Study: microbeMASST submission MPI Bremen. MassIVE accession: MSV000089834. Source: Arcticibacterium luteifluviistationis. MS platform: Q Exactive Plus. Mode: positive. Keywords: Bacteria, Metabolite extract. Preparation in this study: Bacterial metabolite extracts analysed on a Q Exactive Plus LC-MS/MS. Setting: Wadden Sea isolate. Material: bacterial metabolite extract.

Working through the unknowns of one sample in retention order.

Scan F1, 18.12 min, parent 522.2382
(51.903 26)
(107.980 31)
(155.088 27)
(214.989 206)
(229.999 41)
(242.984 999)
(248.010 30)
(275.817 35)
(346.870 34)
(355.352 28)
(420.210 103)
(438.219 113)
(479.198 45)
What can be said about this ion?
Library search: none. Formula candidates: C30H37NO5P+, score 0.14.

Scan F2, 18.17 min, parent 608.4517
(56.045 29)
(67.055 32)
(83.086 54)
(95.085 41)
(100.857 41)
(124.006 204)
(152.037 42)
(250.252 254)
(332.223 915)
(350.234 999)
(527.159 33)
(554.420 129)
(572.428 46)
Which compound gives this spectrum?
Likely formula C32H65NO7S ([M+H]+, ion C32H66NO7S+).
Candidates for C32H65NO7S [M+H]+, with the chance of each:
RIF-1, CC(C)CCCCCCCCCCC(O)C(=O)NC(CS(=O)(=O)O)C(O)CC(O)CCCCCCCCCC(C)C: 0.55
not listed: 0.45
Fragment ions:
350.234: C17H36NO4S+
250.252: C17H32N+
152.037: C4H10NO3S+
124.006: C2H6NO3S+
95.085: C7H11+
83.086: C6H11+

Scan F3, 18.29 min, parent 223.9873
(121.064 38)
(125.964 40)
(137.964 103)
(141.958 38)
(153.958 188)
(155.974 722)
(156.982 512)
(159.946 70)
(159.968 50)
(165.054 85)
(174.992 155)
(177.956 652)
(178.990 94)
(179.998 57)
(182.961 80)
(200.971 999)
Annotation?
Reads as inorganic or metal-containing ion.

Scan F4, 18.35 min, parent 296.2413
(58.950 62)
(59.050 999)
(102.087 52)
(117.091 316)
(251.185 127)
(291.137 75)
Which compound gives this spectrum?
Tentative composition C14H34NO5+. A better scan would help confirm this.
Candidates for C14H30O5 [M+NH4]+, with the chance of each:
CCOCC(C)OCC(C)OCC(C)OCC(C)O: 0.17
2-[2-[2-(2-ethoxypropoxy)propoxy]propoxy]propan-1-ol, CCOC(C)COC(C)COC(C)COC(C)CO: 0.05
not listed: 0.78
Fragment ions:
251.185: C12H27O5+ (C2H7N lost)
117.091: C6H13O2+ (C8H21NO3 lost)
59.050: C3H7O+

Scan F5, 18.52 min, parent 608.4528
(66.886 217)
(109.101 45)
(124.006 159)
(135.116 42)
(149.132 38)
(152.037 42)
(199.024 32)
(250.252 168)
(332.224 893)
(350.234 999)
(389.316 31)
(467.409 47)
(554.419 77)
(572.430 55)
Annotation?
Likely formula C32H65NO7S ([M+H]+, ion C32H66NO7S+).
Candidates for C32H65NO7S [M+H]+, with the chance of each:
RIF-1, CC(C)CCCCCCCCCCC(O)C(=O)NC(CS(=O)(=O)O)C(O)CC(O)CCCCCCCCCC(C)C: 0.55
not listed: 0.45
Fragment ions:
467.409: C29H55O4+ (C3H11NO3S lost)
350.234: C17H36NO4S+
332.224: C17H34NO3S+
250.252: C17H32N+
152.037: C4H10NO3S+
135.116: C10H15+
124.006: C2H6NO3S+
109.101: C8H13+

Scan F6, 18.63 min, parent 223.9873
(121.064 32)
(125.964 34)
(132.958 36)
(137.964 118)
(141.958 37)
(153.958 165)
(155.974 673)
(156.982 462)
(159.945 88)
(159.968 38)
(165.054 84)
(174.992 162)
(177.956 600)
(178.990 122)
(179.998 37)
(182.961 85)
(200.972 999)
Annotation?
Reads as inorganic or metal-containing ion.

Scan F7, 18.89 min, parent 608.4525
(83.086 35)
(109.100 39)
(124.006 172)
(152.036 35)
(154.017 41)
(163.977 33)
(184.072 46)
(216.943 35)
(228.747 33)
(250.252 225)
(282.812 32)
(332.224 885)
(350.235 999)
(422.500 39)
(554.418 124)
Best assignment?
Likely formula C32H65NO7S ([M+H]+, ion C32H66NO7S+).
Candidates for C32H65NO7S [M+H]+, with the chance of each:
RIF-1, CC(C)CCCCCCCCCCC(O)C(=O)NC(CS(=O)(=O)O)C(O)CC(O)CCCCCCCCCC(C)C: 0.55
not listed: 0.45
Fragment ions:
350.235: C17H36NO4S+
332.224: C17H34NO3S+
250.252: C17H32N+
154.017: C3H8NO4S+
124.006: C2H6NO3S+

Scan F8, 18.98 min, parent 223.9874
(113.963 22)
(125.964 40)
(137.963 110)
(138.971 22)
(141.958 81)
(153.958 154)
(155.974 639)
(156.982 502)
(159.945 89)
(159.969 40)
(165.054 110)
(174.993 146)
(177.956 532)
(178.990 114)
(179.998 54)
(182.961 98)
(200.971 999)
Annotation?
Reads as inorganic or metal-containing ion.

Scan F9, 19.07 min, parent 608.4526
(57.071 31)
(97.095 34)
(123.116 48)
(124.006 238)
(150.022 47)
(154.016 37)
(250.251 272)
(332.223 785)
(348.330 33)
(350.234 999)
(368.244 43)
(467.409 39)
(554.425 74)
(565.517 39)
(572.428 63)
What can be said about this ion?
Likely formula C32H65NO7S ([M+H]+, ion C32H66NO7S+).
Candidates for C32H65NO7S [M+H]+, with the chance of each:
RIF-1, CC(C)CCCCCCCCCCC(O)C(=O)NC(CS(=O)(=O)O)C(O)CC(O)CCCCCCCCCC(C)C: 0.55
not listed: 0.45
Fragment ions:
554.425: C32H60NO4S+ (3 H2O lost)
368.244: C17H38NO5S+
350.234: C17H36NO4S+
150.022: C4H8NO3S+
124.006: C2H6NO3S+
123.116: C9H15+

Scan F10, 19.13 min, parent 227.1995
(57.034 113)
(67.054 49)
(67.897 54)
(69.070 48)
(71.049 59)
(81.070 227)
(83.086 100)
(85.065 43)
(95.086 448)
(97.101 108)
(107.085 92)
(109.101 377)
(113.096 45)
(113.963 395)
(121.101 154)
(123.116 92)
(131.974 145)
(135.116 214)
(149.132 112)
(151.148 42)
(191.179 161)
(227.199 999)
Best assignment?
Likely formula C14H26O2 ([M+H]+, ion C14H27O2+).
Candidates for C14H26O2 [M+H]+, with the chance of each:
oxacyclopentadecan-8-one, O=C1CCCCCCCOCCCCCC1: 0.06
14-hydroxytetradec-9-en-2-one, CC(=O)CCCCCCC=CCCCCO: 0.05
tetradeca-5,9-diene-1,14-diol, OCCCCC=CCCC=CCCCCO: 0.04
not listed: 0.85
Fragment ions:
227.199: C14H27O2+ (precursor)
191.179: C14H23+ (2 H2O lost)
151.148: C11H19+ (C3H8O2 lost)
149.132: C11H17+ (C3H10O2 lost)
123.116: C9H15+ (C5H12O2 lost)
121.101: C9H13+ (C5H14O2 lost)
113.096: C7H13O+ (C7H14O lost)
109.101: C8H13+ (C6H14O2 lost)
107.085: C8H11+ (C6H16O2 lost)
97.101: C7H13+ (C7H14O2 lost)
95.086: C7H11+ (C7H16O2 lost)
85.065: C5H9O+ (C9H18O lost)
83.086: C6H11+ (C8H16O2 lost)
81.070: C6H9+ (C8H18O2 lost)
71.049: C4H7O+ (C10H20O lost)
69.070: C5H9+ (C9H18O2 lost)
67.054: C5H7+ (C9H20O2 lost)
57.034: C3H5O+ (C11H22O lost)

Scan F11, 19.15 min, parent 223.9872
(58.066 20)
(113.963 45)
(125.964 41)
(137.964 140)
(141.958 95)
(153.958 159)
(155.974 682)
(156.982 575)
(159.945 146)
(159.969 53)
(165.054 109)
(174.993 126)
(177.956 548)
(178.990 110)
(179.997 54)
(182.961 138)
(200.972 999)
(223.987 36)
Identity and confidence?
Reads as inorganic or metal-containing ion.

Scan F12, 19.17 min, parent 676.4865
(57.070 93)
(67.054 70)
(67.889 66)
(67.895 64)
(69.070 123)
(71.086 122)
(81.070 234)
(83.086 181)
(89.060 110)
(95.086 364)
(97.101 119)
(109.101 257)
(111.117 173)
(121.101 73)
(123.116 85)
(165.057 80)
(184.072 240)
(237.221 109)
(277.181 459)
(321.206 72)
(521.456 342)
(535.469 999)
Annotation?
Composition C36H71NO8P+; not identified further. Class: Glycerophospholipids.
Fragment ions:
521.456: C33H61O4+ (C3H10NO4P lost)
321.206: C19H29O4+
277.181: C20H23N+•
237.221: C16H29O+
184.072: C5H15NO4P+
123.116: C9H15+
121.101: C9H13+
111.117: C8H15+
109.101: C8H13+
97.101: C7H13+
95.086: C7H11+
83.086: C6H11+
81.070: C6H9+
71.086: C5H11+
69.070: C5H9+
67.054: C5H7+
57.070: C4H9+

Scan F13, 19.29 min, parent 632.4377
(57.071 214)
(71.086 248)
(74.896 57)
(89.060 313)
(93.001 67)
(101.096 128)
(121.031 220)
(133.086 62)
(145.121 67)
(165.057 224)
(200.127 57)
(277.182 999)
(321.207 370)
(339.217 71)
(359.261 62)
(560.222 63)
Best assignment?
Tentative composition C30H66NO10S+.
Fragment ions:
339.217: C19H31O5+
277.182: C14H29O3S+
200.127: C10H18NO3+
145.121: C8H17O2+
133.086: C6H13O3+
121.031: C4H9O2S+
101.096: C6H13O+
93.001: C2H5O2S+
89.060: C4H9O2+
71.086: C5H11+
57.071: C4H9+

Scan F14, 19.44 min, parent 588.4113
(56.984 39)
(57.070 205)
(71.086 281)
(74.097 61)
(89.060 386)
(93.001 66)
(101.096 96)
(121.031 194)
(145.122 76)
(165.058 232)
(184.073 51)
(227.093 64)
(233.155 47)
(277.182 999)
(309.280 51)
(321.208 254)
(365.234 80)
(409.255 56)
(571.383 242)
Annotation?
Likely formula C28H58O9S ([M+NH4]+, ion C28H62NO9S+).
Candidates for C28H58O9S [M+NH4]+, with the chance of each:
CCCCCCCCCCS(=O)(=O)CCOCCOCCOCCOCCOCCOCCOCCCC (in silico): 0.09
CCCCCCCCCCCCS(=O)(=O)OCCOCCOCCOCCOCCOCCOCCCC (in silico): 0.06
not listed: 0.85
Fragment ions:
309.280: C20H37O2+
277.182: C14H29O3S+
165.058: C6H13O3S+
145.122: C8H17O2+
121.031: C4H9O2S+
101.096: C6H13O+
93.001: C2H5O2S+
89.060: C4H9O2+
71.086: C5H11+
57.070: C4H9+

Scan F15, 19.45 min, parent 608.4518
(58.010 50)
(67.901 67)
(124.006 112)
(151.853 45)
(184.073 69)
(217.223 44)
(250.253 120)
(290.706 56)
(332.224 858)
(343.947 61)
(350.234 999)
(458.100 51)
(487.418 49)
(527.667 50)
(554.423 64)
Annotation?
Likely formula C32H65NO7S ([M+H]+, ion C32H66NO7S+).
Candidates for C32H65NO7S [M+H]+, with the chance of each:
RIF-1, CC(C)CCCCCCCCCCC(O)C(=O)NC(CS(=O)(=O)O)C(O)CC(O)CCCCCCCCCC(C)C: 0.54
not listed: 0.46
Fragment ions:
554.423: C32H60NO4S+ (3 H2O lost)
487.418: C29H59O3S+ (C3H7NO4 lost)
350.234: C17H36NO4S+
332.224: C17H34NO3S+
250.253: C17H32N+
124.006: C2H6NO3S+

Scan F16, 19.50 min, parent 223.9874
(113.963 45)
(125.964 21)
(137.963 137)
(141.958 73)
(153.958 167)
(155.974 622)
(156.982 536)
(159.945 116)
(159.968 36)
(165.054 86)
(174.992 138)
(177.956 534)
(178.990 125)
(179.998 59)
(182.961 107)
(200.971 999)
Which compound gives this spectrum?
Reads as inorganic or metal-containing ion.

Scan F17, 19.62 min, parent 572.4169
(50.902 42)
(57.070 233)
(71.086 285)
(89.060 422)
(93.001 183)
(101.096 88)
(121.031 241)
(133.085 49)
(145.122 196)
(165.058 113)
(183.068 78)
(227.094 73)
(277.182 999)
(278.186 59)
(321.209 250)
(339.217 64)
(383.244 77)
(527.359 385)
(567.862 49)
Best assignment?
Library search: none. Formula: undetermined. By mass alone: 101.096 C6H13O+, 89.060 C4H9O2+, 71.086 C5H11+, 57.070 C4H9+.

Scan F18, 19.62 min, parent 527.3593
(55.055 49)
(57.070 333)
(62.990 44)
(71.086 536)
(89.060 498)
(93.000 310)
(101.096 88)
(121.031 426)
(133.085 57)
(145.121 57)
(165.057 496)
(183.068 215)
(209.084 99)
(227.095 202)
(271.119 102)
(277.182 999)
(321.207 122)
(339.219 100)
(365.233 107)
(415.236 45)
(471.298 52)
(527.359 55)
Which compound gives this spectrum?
Tentative composition C26H55O8S+. This ion alone may not settle the call.
Fragment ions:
527.359: C26H55O8S+ (precursor)
471.298: C22H47O8S+ (C4H8 lost)
415.236: C18H39O8S+ (C8H16 lost)
339.219: C16H35O5S+ (C10H20O3 lost)
227.095: C8H19O5S+
209.084: C8H17O4S+
183.068: C6H15O4S+
165.057: C6H13O3S+
145.121: C8H17O2+
133.085: C6H13O3+
121.031: C4H9O2S+
101.096: C6H13O+
93.000: C2H5O2S+
89.060: C4H9O2+
71.086: C5H11+
62.990: CH3OS+
57.070: C4H9+
55.055: C4H7+

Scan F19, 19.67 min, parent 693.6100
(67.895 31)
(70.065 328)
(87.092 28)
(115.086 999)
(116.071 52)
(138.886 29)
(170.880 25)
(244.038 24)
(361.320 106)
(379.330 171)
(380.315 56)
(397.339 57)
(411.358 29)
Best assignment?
Likely formula C42H80N2O5 ([M+H]+, ion C42H81N2O5+). Class: Carboxylic acids and derivatives.
Candidates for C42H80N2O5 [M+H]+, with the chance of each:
CCCCCCCCCCCCCCCC(CC(=O)NC(CCCN)C(=O)O)OC(=O)CCCCCCCCCC1CC1CCCCCC: 0.24
CCCCCCCCCC=CCCCCCCCC(=O)OC(CCCCCCCCC)CCCCCCCC(=O)NC(CCCN)C(=O)O: 0.03
CCCCCCCCC=CCCCCCCCCC(=O)OC(CCCCCCCCCCCCCCC)CC(=O)NC(CCCN)C(=O)O (in silico): 0.03
not listed: 0.70
Fragment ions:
380.315: C23H42NO3+
379.330: C23H43N2O2+
361.320: C23H41N2O+
116.071: C5H10NO2+
115.086: C5H11N2O+
70.065: C4H8N+

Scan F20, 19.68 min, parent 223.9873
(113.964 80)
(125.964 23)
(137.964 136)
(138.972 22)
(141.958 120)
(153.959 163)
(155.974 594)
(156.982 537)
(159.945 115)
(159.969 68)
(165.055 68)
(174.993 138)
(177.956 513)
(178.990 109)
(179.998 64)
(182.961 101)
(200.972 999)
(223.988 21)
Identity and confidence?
Reads as inorganic or metal-containing ion.

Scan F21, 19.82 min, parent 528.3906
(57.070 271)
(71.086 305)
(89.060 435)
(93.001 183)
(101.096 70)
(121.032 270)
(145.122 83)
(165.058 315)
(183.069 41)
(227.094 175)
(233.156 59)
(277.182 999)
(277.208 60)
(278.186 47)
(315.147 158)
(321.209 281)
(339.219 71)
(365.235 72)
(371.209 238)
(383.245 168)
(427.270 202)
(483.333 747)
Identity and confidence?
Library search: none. Formula: undetermined. By mass alone: 145.122 C8H17O2+, 101.096 C6H13O+, 89.060 C4H9O2+, 71.086 C5H11+, 57.070 C4H9+.

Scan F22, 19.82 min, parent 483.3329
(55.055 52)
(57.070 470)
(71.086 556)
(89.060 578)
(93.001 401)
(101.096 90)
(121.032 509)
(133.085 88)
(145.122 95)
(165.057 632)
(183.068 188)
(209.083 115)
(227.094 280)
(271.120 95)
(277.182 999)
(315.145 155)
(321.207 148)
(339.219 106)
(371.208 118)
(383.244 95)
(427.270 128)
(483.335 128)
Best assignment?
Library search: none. Formula: undetermined. By mass alone: 145.122 C8H17O2+, 133.085 C6H13O3+, 101.096 C6H13O+, 89.060 C4H9O2+, 71.086 C5H11+, 57.070 C4H9+.
